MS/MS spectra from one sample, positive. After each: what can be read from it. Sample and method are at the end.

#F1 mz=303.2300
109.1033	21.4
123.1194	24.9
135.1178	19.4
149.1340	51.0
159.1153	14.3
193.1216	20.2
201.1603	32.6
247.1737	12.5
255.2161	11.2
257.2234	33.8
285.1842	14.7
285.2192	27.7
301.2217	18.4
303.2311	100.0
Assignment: The ion is C20H31O2+. Elutes at 5.3 min.

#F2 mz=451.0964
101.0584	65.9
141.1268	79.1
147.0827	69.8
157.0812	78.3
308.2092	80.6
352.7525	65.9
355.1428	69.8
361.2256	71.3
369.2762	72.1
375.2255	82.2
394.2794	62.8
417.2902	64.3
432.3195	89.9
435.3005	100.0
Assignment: Best ion formula, uncertain: C22H20NaO9+. This ion alone may not settle the call. Much of the strong signal is not assigned to this ion. Elutes at 5.1 min.

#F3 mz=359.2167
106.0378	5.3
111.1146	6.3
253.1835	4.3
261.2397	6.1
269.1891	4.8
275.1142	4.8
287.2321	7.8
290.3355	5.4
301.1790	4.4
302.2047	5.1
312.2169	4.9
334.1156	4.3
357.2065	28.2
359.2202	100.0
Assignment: Best ion formula, uncertain: C20H32NaO4+. A better scan would help confirm this. Elutes at 5.1 min.

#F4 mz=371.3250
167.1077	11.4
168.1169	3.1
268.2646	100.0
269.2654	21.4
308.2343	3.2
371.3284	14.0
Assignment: Best ion formula, uncertain: C21H43N2O3+. Elutes at 5.3 min.
Peaks:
167.1077 C10H15O2+
268.2646 C17H34NO+ loss of C4H9NO2
371.3284 precursor

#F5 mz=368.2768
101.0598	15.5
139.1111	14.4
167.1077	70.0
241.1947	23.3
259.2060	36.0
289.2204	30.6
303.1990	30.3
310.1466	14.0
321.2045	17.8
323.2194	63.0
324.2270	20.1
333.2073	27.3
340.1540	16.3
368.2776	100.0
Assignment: Best ion formula, uncertain: C21H38NO4+. A better scan would help confirm this. Elutes at 4.8 min.

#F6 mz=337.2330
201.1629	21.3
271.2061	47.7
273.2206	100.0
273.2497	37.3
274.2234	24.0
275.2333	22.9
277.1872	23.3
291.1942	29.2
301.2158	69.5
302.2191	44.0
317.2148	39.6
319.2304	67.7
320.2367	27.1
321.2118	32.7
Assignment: The ion is C20H33O4+. A better scan would help confirm this. Much of the strong signal is not assigned to this ion. Elutes at 5.0 min.

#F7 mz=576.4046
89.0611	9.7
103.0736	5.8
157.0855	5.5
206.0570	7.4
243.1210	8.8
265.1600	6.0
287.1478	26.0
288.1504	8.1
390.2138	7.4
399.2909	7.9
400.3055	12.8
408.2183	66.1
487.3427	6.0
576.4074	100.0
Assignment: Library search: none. Candidate ion formulas, none certain: C30H59NO7P+, score 0.29. By mass alone: 89.0611 C4H9O2+. Elutes at 4.9 min.

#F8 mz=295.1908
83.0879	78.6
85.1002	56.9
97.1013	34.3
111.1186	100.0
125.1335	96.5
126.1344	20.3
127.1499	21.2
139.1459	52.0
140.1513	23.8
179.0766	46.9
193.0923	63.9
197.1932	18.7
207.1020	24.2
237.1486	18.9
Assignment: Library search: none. Formula: undetermined. By mass alone: 125.1335 C9H17+, 111.1186 C8H15+, 97.1013 C7H13+, 85.1002 C6H13+. Elutes at 4.9 min.

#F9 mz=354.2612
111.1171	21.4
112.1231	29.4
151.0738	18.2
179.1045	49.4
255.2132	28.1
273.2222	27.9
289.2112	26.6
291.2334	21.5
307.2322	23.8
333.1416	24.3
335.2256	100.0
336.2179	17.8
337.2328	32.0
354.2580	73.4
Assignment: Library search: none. Formula: undetermined. Mass differences fit NH3 to 337.2328. By mass alone: 111.1171 C8H15+. Elutes at 5.4 min.

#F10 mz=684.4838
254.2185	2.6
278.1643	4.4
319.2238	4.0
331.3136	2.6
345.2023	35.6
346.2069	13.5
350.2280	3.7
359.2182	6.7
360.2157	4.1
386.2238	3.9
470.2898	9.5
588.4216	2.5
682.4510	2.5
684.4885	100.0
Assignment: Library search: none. Formula: undetermined. Elutes at 4.8 min.

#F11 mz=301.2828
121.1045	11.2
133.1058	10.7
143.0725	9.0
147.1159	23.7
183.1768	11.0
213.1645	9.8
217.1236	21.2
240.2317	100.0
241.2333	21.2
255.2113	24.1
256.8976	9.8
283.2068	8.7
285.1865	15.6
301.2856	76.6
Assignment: Tentatively lauramidopropyl dimethylamine oxide, CCCCCCCCCCCC(=O)NCCC[N+](C)(C)[O-] or a related isomer (C17H36N2O2, [M+H]+). Likely class: Fatty Acyls. A better scan would help confirm this. Elutes at 4.8 min.
Peaks:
147.1159 C11H15+ loss of C6H22N2O2
240.2317 C15H30NO+ loss of C2H7NO
301.2856 precursor
Chance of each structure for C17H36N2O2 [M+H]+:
lauramidopropyl dimethylamine oxide, CCCCCCCCCCCC(=O)NCCC[N+](C)(C)[O-] (0.65)
not listed (0.35)

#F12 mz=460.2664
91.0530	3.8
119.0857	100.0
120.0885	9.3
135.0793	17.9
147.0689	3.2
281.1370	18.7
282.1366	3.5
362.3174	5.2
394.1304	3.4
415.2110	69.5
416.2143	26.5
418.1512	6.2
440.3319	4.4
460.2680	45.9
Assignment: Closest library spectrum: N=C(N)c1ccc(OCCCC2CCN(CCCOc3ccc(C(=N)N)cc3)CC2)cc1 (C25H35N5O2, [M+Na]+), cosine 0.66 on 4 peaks; too weak to name it. Formula: undetermined. Mass differences fit C2H7N to 415.2110. Elutes at 5.2 min.

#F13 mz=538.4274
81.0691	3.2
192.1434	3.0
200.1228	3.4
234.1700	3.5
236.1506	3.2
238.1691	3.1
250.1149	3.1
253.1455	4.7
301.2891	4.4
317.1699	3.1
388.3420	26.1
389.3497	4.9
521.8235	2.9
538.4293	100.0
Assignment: Tentatively CCCCCCCCCCCCN(CCOCCOCCOCCO)CCOCCOCCOCCO or a related isomer (C28H59NO8, [M+H]+). A better scan would help confirm this. Elutes at 5.0 min.
Peaks:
81.0691 C6H9+
234.1700 C11H24NO4+
236.1506 C10H22NO5+
388.3420 C22H46NO4+ loss of C6H14O4
538.4293 precursor
Chance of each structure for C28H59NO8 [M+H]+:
CCCCCCCCCCCCN(CCOCCOCCOCCO)CCOCCOCCOCCO (0.67)
not listed (0.33)

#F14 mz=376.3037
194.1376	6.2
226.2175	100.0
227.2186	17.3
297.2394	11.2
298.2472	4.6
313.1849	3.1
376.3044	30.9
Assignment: [M+H]+ of C20H41NO5; probably CCCCCCCCCCCC(=O)NCCOCCOCCOCCO or a near isomer. Likely class: Carboxylic acids and derivatives. Elutes at 5.4 min.
Peaks:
194.1376 C8H20NO4+ loss of C12H22O
226.2175 C14H28NO+ loss of C6H14O4
297.2394 C18H33O3+ loss of C2H9NO2
376.3044 precursor
Chance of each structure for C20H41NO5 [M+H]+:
CCCCCCCCCCCC(=O)NCCOCCOCCOCCO (0.77)
not listed (0.23)

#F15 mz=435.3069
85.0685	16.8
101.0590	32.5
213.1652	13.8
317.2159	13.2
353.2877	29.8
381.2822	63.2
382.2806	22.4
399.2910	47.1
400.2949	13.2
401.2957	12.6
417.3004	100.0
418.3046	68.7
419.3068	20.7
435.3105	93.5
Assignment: Best ion formula, uncertain: C26H43O5+. A better scan would help confirm this. Elutes at 5.1 min.
Peaks:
101.0590 C5H9O2+
213.1652 C16H21+
381.2822 C26H37O2+ loss of 3 H2O
399.2910 C26H39O3+ loss of 2 H2O
417.3004 C26H41O4+ loss of H2O
435.3105 precursor

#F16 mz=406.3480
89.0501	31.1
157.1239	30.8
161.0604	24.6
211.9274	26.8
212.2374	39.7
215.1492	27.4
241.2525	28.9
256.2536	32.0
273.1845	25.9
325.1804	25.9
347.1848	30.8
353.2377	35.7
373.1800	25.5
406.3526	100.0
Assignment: Best ion formula, uncertain: C22H48NO5+. A better scan would help confirm this. Much of the strong signal is not assigned to this ion. Elutes at 5.0 min.

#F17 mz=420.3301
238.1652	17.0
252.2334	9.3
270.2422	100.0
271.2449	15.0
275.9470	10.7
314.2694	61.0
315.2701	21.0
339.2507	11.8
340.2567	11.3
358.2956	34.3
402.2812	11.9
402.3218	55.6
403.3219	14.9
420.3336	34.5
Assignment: Tentatively CCCCCCCCCCCC(=O)NCCOCCOCCOCCOCCO or a related isomer (C22H45NO6, [M+H]+). A better scan would help confirm this. Elutes at 5.3 min.
Peaks:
238.1652 C10H24NO5+ loss of C12H22O
270.2422 C16H32NO2+ loss of C6H14O4
314.2694 C18H36NO3+ loss of C4H10O3
339.2507 C20H35O4+ loss of C2H11NO2
358.2956 C20H40NO4+ loss of C2H6O2
402.3218 C22H44NO5+ loss of H2O
420.3336 precursor
Chance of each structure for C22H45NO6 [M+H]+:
CCCCCCCCCCCC(=O)NCCOCCOCCOCCOCCO (0.63)
not listed (0.37)

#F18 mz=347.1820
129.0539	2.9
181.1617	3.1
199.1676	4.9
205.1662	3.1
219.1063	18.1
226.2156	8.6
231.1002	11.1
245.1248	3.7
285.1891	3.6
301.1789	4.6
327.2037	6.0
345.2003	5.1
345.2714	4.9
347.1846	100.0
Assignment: Best ion formula, uncertain: C20H27O5+. A better scan would help confirm this. Elutes at 5.2 min.

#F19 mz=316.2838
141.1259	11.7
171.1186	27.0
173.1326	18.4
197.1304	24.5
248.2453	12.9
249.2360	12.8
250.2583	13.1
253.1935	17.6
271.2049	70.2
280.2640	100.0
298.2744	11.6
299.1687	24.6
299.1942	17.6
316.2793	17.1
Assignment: Best ion formula, uncertain: C18H38NO3+. Much of the strong signal is not assigned to this ion. Elutes at 4.9 min.

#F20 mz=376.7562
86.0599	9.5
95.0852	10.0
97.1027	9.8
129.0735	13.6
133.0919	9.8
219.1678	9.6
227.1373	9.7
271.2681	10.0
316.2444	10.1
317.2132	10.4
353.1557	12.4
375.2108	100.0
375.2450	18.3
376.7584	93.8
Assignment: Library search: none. Formula: undetermined. By mass alone: 97.1027 C7H13+, 86.0599 C4H8NO+. Elutes at 5.0 min.

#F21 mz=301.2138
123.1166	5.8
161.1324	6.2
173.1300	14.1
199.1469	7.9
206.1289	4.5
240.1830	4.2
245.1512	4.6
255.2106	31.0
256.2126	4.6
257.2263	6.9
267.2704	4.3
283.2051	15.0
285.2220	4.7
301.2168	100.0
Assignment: Best ion formula, uncertain: C20H29O2+. Elutes at 5.2 min.
Peaks:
123.1166 C9H15+ loss of C11H14O2
161.1324 C12H17+ loss of C8H12O2
199.1469 C15H19+ loss of C5H10O2
245.1512 C16H21O2+ loss of C4H8
255.2106 C19H27+ loss of CH2O2
257.2263 C19H29+ loss of CO2
283.2051 C20H27O+ loss of H2O
301.2168 precursor

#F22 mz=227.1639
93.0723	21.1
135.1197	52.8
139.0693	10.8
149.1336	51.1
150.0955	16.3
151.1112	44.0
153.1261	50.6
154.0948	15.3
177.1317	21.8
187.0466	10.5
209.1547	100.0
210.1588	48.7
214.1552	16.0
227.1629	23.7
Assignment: [M+H]+ of C13H22O3; best candidate, uncertain: Methyl dihydrojasmonate, CCCCCC1C(=O)CCC1CC(=O)OC. Elutes at 5.2 min.
Peaks:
149.1336 C11H17+ loss of C2H6O3
151.1112 C10H15O+ loss of C3H8O2
153.1261 C10H17O+ loss of C3H6O2
209.1547 C13H21O2+ loss of H2O
227.1629 precursor
Chance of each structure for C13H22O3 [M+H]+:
Methyl dihydrojasmonate, CCCCCC1C(=O)CCC1CC(=O)OC (0.64)
CCCCC1OC2CC(CC(=O)OC)C1C2 (0.05)
not listed (0.31)

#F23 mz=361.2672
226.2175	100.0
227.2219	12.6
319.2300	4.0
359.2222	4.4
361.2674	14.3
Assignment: Best ion formula, uncertain: C18H37N2O5+. Elutes at 4.9 min.
Peaks:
226.2175 C14H28NO+ loss of C4H9NO4
361.2674 precursor
Chance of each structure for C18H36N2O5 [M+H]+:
CCCCCCCCCCCC(=O)NCCN(CC(=O)O)C(O)CO (0.45)
CCCCCCCCCCCC(=O)NCC[N+]([O-])(CCO)CC(=O)O (in silico) (0.04)
not listed (0.51)

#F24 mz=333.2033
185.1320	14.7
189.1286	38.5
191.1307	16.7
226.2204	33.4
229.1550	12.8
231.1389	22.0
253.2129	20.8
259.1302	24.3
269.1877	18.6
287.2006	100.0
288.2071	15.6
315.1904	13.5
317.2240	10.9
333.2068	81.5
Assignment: Best ion formula, uncertain: C20H29O4+. Elutes at 5.4 min.
Peaks:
185.1320 C14H17+ loss of C6H12O4
189.1286 C13H17O+ loss of C7H12O3
231.1389 C15H19O2+ loss of C5H10O2
259.1302 C16H19O3+ loss of C4H10O
269.1877 C19H25O+ loss of CH2O2 + H2O
287.2006 C19H27O2+ loss of CH2O2
333.2068 precursor

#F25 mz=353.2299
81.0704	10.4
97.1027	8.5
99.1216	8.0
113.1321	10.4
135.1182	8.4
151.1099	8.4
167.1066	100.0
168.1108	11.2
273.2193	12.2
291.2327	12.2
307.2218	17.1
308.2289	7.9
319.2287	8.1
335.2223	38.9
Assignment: Best ion formula, uncertain: C20H33O5+. Elutes at 5.3 min.
Peaks:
81.0704 C6H9+
97.1027 C7H13+
113.1321 C8H17+
135.1182 C10H15+
151.1099 C10H15O+
167.1066 C10H15O2+ loss of C10H18O3
273.2193 C19H29O+ loss of CH4O4
291.2327 C19H31O2+ loss of CH2O3
335.2223 C20H31O4+ loss of H2O
Chance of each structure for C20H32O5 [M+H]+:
Prostaglandin H2, CCCCCC(O)C=CC1C2CC(OO2)C1CC=CCCCC(=O)O (0.26)
not listed (0.74)

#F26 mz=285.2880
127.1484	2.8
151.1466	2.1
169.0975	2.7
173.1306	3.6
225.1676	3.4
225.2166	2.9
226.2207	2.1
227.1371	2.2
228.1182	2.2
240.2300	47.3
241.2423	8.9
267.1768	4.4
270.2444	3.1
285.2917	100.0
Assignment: Ion C17H37N2O+, likely [M+H]+ of C17H36N2O; structure open. A better scan would help confirm this. Elutes at 4.8 min.
Peaks:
127.1484 C9H19+ loss of C8H18N2O
151.1466 C11H19+ loss of C6H18N2O
240.2300 C15H30NO+ loss of C2H7N
285.2917 precursor
Chance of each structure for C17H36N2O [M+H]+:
N-[3-(Dimethylamino)propyl]dodecanamide, CCCCCCCCCCCC(=O)NCCCN(C)C (0.11)
N-[2-(dimethylamino)ethyl]tridecanamide, CCCCCCCCCCCCC(=O)NCCN(C)C (0.03)
not listed (0.86)

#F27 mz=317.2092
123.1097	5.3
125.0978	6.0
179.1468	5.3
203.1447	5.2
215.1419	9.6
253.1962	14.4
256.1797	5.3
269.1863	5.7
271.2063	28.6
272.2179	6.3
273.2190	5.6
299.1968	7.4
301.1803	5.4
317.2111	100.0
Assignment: Ion C20H29O3+, likely [M+H]+ of C20H28O3; structure open. Elutes at 5.1 min.
Peaks:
125.0978 C8H13O+ loss of C12H16O2
203.1447 C14H19O+ loss of C6H10O2
215.1419 C15H19O+ loss of C5H10O2
253.1962 C19H25+ loss of CH2O2 + H2O
271.2063 C19H27O+ loss of CH2O2
273.2190 C19H29O+ loss of CO2
299.1968 C20H27O2+ loss of H2O
301.1803 C19H25O3+ loss of CH4
317.2111 precursor

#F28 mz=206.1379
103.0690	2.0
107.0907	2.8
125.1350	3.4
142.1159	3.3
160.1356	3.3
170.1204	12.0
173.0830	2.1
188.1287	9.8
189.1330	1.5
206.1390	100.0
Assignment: Ion C9H20NO4+, likely [M+H]+ of C9H19NO4; structure open. Elutes at 5.3 min.

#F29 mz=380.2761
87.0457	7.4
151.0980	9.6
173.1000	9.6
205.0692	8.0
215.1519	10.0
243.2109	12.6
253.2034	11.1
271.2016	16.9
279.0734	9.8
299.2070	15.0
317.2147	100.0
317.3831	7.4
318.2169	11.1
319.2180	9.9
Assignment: Best ion formula, uncertain: C22H38NO4+. A better scan would help confirm this. Much of the strong signal is not assigned to this ion. Elutes at 5.1 min.

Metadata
Organism or sample type: Homo sapiens
MS platform: maXis
Preparation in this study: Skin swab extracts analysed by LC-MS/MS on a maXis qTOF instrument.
Material: skin swab extract
Dataset: skin swabs
